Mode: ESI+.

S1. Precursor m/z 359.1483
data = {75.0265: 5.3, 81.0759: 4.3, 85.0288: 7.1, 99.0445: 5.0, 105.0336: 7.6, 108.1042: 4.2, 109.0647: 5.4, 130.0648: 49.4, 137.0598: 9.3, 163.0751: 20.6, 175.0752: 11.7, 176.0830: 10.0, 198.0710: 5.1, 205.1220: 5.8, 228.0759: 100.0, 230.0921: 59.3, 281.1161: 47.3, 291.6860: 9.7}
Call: Tentatively Fumiquinazoline F, CC1N=C(O)C(Cc2c[nH]c3ccccc23)n2c1nc1ccccc1c2=O or a related isomer (C21H18N4O2, [M+H]+). Class: Diazanaphthalenes. (p = 0.51). Observed at 513 s.
Ranked candidates for C21H18N4O2 [M+H]+: Fumiquinazoline F, CC1N=C(O)C(Cc2c[nH]c3ccccc23)n2c1nc1ccccc1c2=O (0.44); not listed (0.56)
Fragment ions: 281.1161 C16H15N3O2+•; 230.0921 C12H12N3O2+; 228.0759 C12H10N3O2+; 176.0830 C11H12O2+•; 175.0752 C11H11O2+; 163.0751 C10H11O2+; 137.0598 C8H9O2+; 130.0648 C9H8N+; 109.0647 C7H9O+; 105.0336 C7H5O+; 99.0445 C5H7O2+; 85.0288 C4H5O2+

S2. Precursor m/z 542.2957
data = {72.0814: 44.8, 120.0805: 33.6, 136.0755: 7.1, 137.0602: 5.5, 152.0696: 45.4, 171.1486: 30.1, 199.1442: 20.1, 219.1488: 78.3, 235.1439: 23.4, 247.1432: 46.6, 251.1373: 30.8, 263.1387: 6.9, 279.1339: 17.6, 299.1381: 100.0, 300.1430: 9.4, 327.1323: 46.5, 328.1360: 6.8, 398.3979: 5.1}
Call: Tentative composition C28H40N5O6+. (p = 0.58). Observed at 513 s.
Fragment ions: 299.1381 C17H19N2O3+; 279.1339 C14H19N2O4+; 263.1387 C14H19N2O3+; 247.1432 C14H19N2O2+; 235.1439 C13H19N2O2+; 219.1488 C13H19N2O+; 199.1442 C10H19N2O2+; 171.1486 C9H19N2O+; 152.0696 C8H10NO2+; 137.0602 C8H9O2+; 136.0755 C8H10NO+; 120.0805 C8H10N+; 72.0814 C4H10N+

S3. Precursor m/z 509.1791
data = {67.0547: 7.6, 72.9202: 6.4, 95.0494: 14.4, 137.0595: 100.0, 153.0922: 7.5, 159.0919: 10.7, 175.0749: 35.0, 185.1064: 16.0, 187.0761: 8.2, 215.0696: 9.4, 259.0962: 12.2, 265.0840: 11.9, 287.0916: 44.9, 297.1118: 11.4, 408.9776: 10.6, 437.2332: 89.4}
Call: Low-mass fragments fit 95.0494 C6H7O+, 67.0547 C5H7+. Observed at 512 s.

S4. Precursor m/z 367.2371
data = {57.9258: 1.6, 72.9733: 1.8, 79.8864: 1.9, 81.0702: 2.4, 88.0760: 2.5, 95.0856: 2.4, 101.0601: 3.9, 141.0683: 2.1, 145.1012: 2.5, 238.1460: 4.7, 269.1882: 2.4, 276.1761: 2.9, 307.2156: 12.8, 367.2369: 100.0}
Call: [M+H]+ of C23H30N2O2, probably Fumigaclavine C, C=CC(C)(C)c1[nH]c2cccc3c2c1CC1C3C(OC(C)=O)C(C)CN1C. (p = 0.71). Observed at 508 s.
Ranked candidates for C23H30N2O2 [M+H]+: Fumigaclavine C, C=CC(C)(C)c1[nH]c2cccc3c2c1CC1C3C(OC(C)=O)C(C)CN1C (0.71); not listed (0.29)
Fragment ions: 367.2369 precursor; 307.2156 C21H27N2+ (*C1C(C)CN(C)C2Cc3c(C(C)(C)C=C)[nH]c4cccc(c34)C12); 276.1761 C20H22N+ (loss of C3H9NO2); 269.1882 C19H25O+ (loss of C4H6N2O); 238.1460 C16H18N2+•; 145.1012 C11H13+; 101.0601 C5H9O2+; 95.0856 C7H11+; 88.0760 C4H10NO+; 81.0702 C6H9+

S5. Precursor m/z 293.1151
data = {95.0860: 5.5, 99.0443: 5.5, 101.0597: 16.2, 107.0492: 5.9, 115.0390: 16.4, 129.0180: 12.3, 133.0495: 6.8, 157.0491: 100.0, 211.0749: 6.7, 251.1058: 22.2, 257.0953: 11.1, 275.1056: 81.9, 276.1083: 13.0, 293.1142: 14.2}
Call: C19H17O3+; most likely C19H16O3 as [M+H]+. No structure assigned. (p = 0.75). Observed at 486 s.
Fragment ions: 293.1142 precursor; 275.1056 C19H15O2+ (loss of H2O); 257.0953 C19H13O+ (loss of 2 H2O); 251.1058 C17H15O2+ (loss of C2H2O); 211.0749 C14H11O2+ (loss of C5H6O); 115.0390 C5H7O3+; 107.0492 C7H7O+; 101.0597 C5H9O2+; 99.0443 C5H7O2+; 95.0860 C7H11+

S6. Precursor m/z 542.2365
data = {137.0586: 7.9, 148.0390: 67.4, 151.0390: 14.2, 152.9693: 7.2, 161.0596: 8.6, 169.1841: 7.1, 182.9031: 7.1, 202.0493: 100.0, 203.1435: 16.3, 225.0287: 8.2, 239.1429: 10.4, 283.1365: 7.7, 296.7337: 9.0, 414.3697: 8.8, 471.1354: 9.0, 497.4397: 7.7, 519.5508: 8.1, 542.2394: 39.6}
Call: Likely 7-deacetylpyripyropene A, CC(=O)OCC1(C)C(OC(C)=O)CCC2(C)C1CC(O)C1(C)Oc3cc(-c4cccnc4)oc(=O)c3C(O)C21 or a close isomer (C29H35NO9, [M+H]+). (p = 0.74). Observed at 486 s.
Ranked candidates for C29H35NO9 [M+H]+: 7-deacetylpyripyropene A, CC(=O)OCC1(C)C(OC(C)=O)CCC2(C)C1CC(O)C1(C)Oc3cc(-c4cccnc4)oc(=O)c3C(O)C21 (0.45); 1-deacetylpyripyropene A, CC(=O)OCC1(C)C(O)CCC2(C)C1CC(OC(C)=O)C1(C)Oc3cc(-c4cccnc4)oc(=O)c3C(O)C21 (0.21); 11-deacetyl pyripyropene A, CC(=O)OC1CCC2(C)C(CC(OC(C)=O)C3(C)Oc4cc(-c5cccnc5)oc(=O)c4C(O)C23)C1(C)CO (0.05); not listed (0.29)
Fragment ions: 542.2394 precursor; 239.1429 C17H19O+; 203.1435 C14H19O+; 202.0493 C11H8NO3+; 161.0596 C10H9O2+; 151.0390 C8H7O3+; 148.0390 C8H6NO2+; 137.0586 C8H9O2+

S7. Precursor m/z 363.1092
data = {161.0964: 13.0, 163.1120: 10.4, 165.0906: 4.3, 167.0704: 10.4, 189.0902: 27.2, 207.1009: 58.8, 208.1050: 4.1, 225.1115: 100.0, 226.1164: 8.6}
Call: Low-mass fragments fit 163.1120 C11H15O+. Tentative formulas, best first: C18H20ClN2O4+ (85% of fragment height). Observed at 495 s.

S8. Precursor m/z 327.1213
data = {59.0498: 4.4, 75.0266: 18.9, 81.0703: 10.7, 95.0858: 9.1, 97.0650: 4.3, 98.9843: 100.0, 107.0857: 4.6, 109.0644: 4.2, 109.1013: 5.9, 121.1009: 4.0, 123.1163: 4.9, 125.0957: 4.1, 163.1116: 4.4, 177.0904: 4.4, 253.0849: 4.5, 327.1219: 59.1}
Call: Low-mass fragments fit 109.1013 C8H13+, 95.0858 C7H11+, 81.0703 C6H9+. Observed at 497 s.

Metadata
The study covers: Bacteria, Fungi
Instrument: Q Exactive Plus
Setting: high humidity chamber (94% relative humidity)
Material: building material coupon swab
Dataset: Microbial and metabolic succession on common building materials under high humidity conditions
